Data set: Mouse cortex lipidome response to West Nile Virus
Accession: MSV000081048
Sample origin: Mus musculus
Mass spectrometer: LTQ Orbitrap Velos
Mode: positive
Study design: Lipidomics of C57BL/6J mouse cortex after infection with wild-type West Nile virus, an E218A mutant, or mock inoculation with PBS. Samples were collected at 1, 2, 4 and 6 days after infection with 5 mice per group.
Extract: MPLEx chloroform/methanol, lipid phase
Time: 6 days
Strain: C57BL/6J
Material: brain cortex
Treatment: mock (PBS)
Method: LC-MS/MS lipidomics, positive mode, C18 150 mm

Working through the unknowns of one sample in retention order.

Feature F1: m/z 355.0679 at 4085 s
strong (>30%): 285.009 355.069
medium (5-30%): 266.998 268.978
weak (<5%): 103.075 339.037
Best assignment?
Likely siloxane background ion.

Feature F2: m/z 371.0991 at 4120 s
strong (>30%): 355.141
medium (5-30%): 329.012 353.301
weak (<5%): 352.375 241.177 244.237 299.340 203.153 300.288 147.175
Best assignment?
Likely siloxane background ion. A better scan would help confirm this.

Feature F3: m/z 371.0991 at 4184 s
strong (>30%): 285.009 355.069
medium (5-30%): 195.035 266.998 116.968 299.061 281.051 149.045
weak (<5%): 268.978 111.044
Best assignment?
Likely siloxane background ion.

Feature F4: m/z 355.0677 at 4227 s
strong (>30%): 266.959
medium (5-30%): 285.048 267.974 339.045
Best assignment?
Likely siloxane background ion. A better scan would help confirm this.

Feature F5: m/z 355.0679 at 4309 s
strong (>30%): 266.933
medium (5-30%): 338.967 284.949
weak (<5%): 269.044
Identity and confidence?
Likely siloxane background ion. A better scan would help confirm this.

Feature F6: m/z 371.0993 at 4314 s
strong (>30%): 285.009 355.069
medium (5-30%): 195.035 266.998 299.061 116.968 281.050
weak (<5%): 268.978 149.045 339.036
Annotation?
Likely siloxane background ion.

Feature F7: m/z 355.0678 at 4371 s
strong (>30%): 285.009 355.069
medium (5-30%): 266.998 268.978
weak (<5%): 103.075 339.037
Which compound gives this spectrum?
Likely siloxane background ion.

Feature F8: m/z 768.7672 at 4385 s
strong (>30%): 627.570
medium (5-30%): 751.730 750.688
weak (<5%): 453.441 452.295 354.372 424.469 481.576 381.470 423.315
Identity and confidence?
Best ion formula, uncertain: C49H100NO4+. What was isolated is the M+2 isotope of that ion.
